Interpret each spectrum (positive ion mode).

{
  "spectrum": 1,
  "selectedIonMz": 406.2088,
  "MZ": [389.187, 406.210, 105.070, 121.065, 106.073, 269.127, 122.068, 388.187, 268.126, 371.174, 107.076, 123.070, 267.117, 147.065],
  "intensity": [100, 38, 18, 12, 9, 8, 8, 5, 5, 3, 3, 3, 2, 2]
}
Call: By mass alone: 121.065 C8H9O+, 105.070 C8H9+. Elutes at 0.5 min.

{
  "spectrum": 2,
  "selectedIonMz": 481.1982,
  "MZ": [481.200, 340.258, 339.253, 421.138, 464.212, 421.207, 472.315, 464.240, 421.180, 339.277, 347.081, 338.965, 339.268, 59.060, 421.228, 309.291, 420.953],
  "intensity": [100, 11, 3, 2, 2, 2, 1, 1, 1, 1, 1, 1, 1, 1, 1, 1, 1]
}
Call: Best ion formula, uncertain: C26H34KO6+. Another ion of the same compound would help confirm this. Elutes at 1.3 min.

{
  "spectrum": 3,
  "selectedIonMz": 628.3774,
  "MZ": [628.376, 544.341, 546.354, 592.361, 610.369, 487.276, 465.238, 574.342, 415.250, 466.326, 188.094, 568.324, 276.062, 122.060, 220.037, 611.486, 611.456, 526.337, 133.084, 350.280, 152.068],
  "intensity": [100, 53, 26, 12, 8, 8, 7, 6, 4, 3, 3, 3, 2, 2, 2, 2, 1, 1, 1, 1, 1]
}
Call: Candidate ion formulas, none certain: C31H54N3O10+ 0.14. Precursor loses H2O to 610.369. Elutes at 2.5 min.

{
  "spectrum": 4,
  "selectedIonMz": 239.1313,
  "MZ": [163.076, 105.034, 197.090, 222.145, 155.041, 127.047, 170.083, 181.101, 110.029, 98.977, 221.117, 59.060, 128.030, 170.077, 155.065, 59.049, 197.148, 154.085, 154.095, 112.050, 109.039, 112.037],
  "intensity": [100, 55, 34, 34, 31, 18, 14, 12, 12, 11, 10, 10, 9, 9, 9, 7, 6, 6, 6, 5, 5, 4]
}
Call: By mass alone: 59.060 C2H7N2+, 59.049 C3H7O+. Elutes at 5.4 min.

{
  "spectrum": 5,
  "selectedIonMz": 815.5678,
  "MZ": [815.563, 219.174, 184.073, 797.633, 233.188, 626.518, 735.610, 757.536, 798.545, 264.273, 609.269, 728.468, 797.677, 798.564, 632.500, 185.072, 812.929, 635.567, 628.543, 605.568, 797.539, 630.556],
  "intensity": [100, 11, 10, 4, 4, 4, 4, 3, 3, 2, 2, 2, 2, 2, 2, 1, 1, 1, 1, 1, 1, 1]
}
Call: Precursor loses NH3 to 798.545, SO3 to 735.610. Elutes at 5.6 min.

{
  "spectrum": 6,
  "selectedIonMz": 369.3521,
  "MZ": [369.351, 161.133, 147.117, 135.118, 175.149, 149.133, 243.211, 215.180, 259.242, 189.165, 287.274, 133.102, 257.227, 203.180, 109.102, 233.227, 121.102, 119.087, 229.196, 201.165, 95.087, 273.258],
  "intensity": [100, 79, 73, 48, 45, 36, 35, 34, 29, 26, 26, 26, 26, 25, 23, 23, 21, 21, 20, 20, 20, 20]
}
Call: Tentatively Cholesterol, CC(C)CCCC(C)C1CCC2C3CC=C4CC(O)CCC4(C)C3CCC12C or a related isomer (C27H46O, [M+H-H2O]+). Likely class: Steroids and steroid derivatives. Confidence 0.61. Elutes at 6.1 min.
Chance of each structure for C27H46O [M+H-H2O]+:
  Cholesterol, CC(C)CCCC(C)C1CCC2C3CC=C4CC(O)CCC4(C)C3CCC12C, p=31%
  other, p=69%

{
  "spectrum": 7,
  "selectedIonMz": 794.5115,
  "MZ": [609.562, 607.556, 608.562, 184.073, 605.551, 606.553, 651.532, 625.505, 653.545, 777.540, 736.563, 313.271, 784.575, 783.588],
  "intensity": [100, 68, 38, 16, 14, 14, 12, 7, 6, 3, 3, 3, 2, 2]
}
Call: Ion formula C45H74NNaO7P+; adduct and structure open. Another ion of the same compound would help confirm this. Elutes at 6.3 min.

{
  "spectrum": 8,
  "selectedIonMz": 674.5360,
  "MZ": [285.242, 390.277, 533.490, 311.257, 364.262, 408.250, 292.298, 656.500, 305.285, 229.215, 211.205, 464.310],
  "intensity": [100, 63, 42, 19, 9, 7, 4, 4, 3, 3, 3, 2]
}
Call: Candidate ion formulas, none certain: C41H72NO6+ 0.33. Elutes at 6.6 min.

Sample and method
Source: Mus musculus
Run details: strain: C57BL/6; time: 24 weeks of age; material: sciatic nerve; treatment: high-fat diet plus streptozotocin
Title: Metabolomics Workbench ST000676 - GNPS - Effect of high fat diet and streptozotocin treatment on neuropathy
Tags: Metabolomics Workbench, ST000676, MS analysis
